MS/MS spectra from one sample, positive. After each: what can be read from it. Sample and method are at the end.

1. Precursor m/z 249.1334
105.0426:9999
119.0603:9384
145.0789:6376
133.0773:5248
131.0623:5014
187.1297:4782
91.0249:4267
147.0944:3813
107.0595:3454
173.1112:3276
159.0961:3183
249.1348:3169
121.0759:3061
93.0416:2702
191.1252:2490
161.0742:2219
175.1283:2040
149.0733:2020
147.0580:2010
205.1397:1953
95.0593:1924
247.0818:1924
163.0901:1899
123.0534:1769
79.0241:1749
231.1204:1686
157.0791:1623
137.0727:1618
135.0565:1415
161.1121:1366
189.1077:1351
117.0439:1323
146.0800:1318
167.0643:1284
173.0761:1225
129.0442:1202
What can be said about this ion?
Small ions: 129.0442 C8H5N2+, 121.0759 C7H9N2+, 119.0603 C7H7N2+, 117.0439 C7H5N2+, 107.0595 C6H7N2+. No confident formula. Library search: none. Eluted at 4.1 min.

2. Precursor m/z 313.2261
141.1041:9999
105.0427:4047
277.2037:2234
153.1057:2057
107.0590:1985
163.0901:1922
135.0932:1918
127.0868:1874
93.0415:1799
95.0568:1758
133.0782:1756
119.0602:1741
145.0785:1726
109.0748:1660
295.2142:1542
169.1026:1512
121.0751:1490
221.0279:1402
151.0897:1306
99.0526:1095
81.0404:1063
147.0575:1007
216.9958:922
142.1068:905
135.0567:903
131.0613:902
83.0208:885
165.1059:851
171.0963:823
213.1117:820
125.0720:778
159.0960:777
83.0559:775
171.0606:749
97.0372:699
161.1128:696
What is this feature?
Neutral losses: H2O to 295.2142, 2 H2O to 277.2037. Small ions: 127.0868 C6H11N2O+, 119.0602 C7H7N2+. No confident formula. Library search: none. Eluted at 4.1 min.

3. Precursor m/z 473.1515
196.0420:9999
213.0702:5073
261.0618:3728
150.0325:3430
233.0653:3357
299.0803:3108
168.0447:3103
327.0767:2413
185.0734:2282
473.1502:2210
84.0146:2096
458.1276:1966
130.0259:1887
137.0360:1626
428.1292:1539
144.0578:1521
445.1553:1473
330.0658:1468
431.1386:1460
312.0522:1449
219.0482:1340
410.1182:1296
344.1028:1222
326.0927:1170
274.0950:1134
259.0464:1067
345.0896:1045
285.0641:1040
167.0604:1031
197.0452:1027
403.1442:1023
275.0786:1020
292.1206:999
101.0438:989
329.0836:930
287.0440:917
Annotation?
Probably not a sample metabolite as such: calcium adduct ion, CaC18H31N3O7S+. Eluted at 4.1 min.

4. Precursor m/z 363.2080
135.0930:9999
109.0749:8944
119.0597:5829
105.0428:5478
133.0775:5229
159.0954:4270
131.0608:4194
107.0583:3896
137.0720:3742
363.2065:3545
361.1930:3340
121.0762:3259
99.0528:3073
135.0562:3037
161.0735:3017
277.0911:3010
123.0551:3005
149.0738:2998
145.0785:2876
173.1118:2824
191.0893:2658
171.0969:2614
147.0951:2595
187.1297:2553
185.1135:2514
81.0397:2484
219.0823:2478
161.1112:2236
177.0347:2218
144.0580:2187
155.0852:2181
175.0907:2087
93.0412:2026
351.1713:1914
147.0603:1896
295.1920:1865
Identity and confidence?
Small ions: 155.0852 C12H11+, 131.0608 C8H7N2+, 121.0762 C7H9N2+, 119.0597 C7H7N2+. No confident formula. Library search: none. Eluted at 4.1 min.

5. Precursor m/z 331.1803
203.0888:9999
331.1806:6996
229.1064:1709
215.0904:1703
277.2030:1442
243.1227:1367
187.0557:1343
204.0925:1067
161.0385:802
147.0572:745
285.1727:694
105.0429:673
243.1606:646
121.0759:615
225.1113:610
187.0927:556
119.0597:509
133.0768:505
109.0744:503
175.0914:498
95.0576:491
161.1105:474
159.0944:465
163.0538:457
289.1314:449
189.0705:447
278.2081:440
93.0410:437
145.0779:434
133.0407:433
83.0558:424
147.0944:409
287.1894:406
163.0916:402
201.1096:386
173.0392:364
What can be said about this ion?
Small ions: 121.0759 C7H9N2+, 119.0597 C7H7N2+. No confident formula. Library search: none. Eluted at 4.1 min.

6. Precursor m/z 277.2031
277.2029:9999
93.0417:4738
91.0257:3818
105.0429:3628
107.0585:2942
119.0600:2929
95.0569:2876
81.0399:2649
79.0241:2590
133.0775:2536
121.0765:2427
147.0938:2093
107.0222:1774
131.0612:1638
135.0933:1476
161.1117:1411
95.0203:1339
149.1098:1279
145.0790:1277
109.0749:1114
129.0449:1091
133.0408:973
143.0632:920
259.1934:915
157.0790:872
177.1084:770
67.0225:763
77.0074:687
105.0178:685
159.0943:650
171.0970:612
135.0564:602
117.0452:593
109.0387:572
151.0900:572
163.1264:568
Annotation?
Small ions: 121.0765 C7H9N2+, 119.0600 C7H7N2+, 117.0452 C7H5N2+. No confident formula. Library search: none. Eluted at 4.1 min.

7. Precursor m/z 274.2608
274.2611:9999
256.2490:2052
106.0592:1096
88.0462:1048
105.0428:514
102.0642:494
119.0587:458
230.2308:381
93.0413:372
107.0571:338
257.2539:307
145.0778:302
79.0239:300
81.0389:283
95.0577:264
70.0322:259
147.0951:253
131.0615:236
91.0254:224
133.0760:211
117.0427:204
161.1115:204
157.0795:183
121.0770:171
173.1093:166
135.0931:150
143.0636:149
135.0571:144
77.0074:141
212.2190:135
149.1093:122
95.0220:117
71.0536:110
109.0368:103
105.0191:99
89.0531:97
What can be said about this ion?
Neutral losses: H2O to 256.2490. No confident formula. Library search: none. Eluted at 4.2 min.

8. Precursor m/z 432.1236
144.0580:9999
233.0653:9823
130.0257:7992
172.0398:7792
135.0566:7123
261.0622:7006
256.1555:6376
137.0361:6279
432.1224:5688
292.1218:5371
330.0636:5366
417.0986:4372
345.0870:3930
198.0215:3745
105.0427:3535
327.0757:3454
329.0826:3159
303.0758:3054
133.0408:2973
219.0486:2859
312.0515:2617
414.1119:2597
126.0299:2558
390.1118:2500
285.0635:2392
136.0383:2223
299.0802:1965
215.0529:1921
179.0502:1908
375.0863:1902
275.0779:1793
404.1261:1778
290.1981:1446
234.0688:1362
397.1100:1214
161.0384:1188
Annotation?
Neutral losses: H2O to 414.1119, CO to 404.1261, C2H2O to 390.1118. No confident formula. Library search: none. Eluted at 4.2 min.

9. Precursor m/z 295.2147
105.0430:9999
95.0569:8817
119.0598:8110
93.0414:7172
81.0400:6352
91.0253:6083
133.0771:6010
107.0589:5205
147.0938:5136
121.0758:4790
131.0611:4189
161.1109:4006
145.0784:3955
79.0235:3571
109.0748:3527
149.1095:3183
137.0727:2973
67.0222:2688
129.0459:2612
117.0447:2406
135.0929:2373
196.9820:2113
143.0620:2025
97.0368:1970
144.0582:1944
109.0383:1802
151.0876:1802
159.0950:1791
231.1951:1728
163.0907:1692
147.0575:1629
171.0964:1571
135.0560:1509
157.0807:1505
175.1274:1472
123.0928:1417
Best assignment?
Small ions: 121.0758 C7H9N2+, 119.0598 C7H7N2+, 117.0447 C7H5N2+. No confident formula. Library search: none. Eluted at 4.2 min.

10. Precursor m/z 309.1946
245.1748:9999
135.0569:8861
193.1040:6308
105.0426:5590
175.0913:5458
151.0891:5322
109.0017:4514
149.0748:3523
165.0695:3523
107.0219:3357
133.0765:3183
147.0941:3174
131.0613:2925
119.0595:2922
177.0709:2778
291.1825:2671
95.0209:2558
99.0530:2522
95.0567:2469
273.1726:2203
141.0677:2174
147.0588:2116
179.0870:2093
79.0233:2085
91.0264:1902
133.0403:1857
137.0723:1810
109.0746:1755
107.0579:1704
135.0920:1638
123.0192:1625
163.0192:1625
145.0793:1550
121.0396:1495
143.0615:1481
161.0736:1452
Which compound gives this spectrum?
Neutral losses: H2O to 291.1825, 2 H2O to 273.1726. Small ions: 135.0920 C8H11N2+, 119.0595 C7H7N2+. No confident formula. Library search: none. Eluted at 4.3 min.

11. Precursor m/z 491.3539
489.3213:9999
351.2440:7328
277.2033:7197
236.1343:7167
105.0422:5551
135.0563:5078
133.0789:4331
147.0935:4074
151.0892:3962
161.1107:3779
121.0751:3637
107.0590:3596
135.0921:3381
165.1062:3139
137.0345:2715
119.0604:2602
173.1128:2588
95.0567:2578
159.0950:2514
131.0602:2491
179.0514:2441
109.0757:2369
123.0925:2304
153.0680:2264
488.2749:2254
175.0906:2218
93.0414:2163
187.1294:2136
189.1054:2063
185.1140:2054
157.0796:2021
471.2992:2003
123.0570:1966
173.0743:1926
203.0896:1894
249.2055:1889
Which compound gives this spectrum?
Small ions: 135.0921 C8H11N2+, 131.0602 C8H7N2+, 123.0925 C7H11N2+, 119.0604 C7H7N2+, 109.0757 C6H9N2+. No confident formula. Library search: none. Eluted at 4.3 min.

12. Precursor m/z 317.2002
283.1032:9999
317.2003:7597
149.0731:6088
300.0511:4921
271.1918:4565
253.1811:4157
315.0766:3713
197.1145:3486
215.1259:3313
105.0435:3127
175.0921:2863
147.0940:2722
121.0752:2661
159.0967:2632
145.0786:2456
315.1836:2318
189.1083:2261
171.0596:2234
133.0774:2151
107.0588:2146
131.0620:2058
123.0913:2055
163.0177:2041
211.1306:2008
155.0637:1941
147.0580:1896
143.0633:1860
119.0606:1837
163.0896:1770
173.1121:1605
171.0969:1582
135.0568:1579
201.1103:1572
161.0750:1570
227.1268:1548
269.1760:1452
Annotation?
Small ions: 123.0913 C7H11N2+, 121.0752 C7H9N2+, 119.0606 C7H7N2+. No confident formula. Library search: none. Eluted at 4.3 min.

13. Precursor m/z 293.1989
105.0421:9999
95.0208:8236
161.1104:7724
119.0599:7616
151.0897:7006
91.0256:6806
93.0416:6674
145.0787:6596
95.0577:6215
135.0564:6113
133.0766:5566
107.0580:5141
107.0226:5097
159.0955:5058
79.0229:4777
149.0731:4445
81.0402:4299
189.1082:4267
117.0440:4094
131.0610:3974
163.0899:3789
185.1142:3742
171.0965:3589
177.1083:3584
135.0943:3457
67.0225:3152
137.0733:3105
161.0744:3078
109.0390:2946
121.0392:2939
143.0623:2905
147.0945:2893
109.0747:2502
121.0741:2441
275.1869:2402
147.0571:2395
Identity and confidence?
Neutral losses: H2O to 275.1869. Small ions: 119.0599 C7H7N2+, 117.0440 C7H5N2+. No confident formula. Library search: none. Eluted at 4.3 min.

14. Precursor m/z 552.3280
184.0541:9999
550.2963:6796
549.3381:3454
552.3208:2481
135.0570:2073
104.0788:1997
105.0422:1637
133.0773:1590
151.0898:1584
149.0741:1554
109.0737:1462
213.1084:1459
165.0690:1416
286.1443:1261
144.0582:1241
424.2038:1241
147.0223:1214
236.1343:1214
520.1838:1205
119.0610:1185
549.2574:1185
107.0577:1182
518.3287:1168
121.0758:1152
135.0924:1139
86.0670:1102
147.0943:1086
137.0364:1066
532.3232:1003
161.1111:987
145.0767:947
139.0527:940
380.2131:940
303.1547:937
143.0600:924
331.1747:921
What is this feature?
Small ions: 143.0600 C9H7N2+, 121.0758 C7H9N2+. No confident formula. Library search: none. Eluted at 4.3 min.

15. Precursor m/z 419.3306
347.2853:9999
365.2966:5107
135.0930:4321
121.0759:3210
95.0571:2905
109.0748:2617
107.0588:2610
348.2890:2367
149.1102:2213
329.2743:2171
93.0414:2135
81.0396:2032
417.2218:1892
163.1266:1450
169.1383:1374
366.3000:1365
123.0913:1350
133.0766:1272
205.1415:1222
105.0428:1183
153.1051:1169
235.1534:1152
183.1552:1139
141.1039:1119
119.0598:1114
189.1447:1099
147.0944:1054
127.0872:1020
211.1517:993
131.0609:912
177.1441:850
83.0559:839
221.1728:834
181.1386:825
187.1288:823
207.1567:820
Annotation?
Neutral losses: 3 H2O to 365.2966. Small ions: 127.0872 C6H11N2O+, 123.0913 C7H11N2+, 121.0759 C7H9N2+, 119.0598 C7H7N2+. No confident formula. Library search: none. Eluted at 4.3 min.

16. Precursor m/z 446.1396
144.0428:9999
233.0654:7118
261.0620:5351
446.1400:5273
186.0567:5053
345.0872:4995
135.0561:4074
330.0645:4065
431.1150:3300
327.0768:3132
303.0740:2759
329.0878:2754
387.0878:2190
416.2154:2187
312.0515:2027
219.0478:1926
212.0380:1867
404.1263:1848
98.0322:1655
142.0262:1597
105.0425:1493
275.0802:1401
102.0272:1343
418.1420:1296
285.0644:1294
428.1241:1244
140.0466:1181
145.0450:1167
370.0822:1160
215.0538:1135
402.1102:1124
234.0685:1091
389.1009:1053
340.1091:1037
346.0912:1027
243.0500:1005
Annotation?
Neutral losses: CO to 418.1420, C2H2O to 404.1263. No confident formula. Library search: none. Eluted at 4.4 min.

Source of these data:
Source: Cortinarius cacaocolor
MS platform: impact HD
This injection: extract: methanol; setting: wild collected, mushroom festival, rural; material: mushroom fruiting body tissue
Data set: Mount Pisgah Mushrooms 2019 Samples
